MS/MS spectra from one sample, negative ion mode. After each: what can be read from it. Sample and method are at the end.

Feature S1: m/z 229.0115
top (>50%): 78.9580 [O3P-]	96.9686 [H2O4P-]. high (15-50%): 138.9792 [C2H4O5P- (loss of C3H6O3)]	211.0008 [C5H8O7P- (loss of H2O)]	229.0115 [C5H10O8P- precursor]. mid (4-15%): 113.0346.
Assignment: Tentatively Ribose-5-phosphate, O=CC(O)C(O)C(O)COP(=O)(O)O (C5H11O8P, [M-H]-). Observed at 11.4 min. Energy setting: 30.
Structure candidates for C5H11O8P [M-H]-, most likely first: Ribose-5-phosphate, O=CC(O)C(O)C(O)COP(=O)(O)O 57% | Ribose 5-phosphate, O=P(O)(O)OCC1OC(O)C(O)C1O 8% | none of these 35%

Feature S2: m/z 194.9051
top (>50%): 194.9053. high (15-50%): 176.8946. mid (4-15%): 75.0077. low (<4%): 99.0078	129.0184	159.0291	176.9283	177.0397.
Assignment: Likely inorganic or metal-containing ion. This scan alone may not settle the call. Observed at 11.4 min. Energy setting: 30.

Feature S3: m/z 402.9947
top (>50%): 78.9579 [O3P-]	111.0189 [C4H3N2O2-]	145.0497 [C6H9O4-]	158.9244. high (15-50%): 96.9686 [H2O4P-]	128.0344 [C5H6NO3-]	272.9567 [C8H5NO6P2-•]	305.0178	384.9838	402.9948 [C9H13N2O12P2- precursor]. mid (4-15%): 83.0492 [C5H7O-]	172.9572	229.0115 [C5H10O8P-]	290.9671 [C5H9O10P2-].
Assignment: Tentatively Uridine 5'-diphosphate, O=c1ccn(C2OC(COP(=O)(O)OP(=O)(O)O)C(O)C2O)c(=O)[nH]1 (C9H14N2O12P2, [M-H]-). Likely class: Pyrimidine nucleotides. Observed at 11.4 min. Energy setting: 30.
Structure candidates for C9H14N2O12P2 [M-H]-, most likely first: Uridine 5'-diphosphate, O=c1ccn(C2OC(COP(=O)(O)OP(=O)(O)O)C(O)C2O)c(=O)[nH]1 60% | O=c1ccn(C2OC(CO)C(OP(=O)(O)OP(=O)(O)O)C2O)c(=O)[nH]1 4% | none of these 36%

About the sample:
Sample origin: Mus musculus
MS platform: Thermo Q Exactive HF-X Orbitrap
Run details: method: HILIC negative mode; genotype: hepatic Pptc7 knockout; material: Liver; treatment: fasting 18 h; extract: acetonitrile/methanol/water 4/4/2; chromatography: HILIC; Merck ZIC-HILIC (2.1x100 mm, 3.5 μm)
Title: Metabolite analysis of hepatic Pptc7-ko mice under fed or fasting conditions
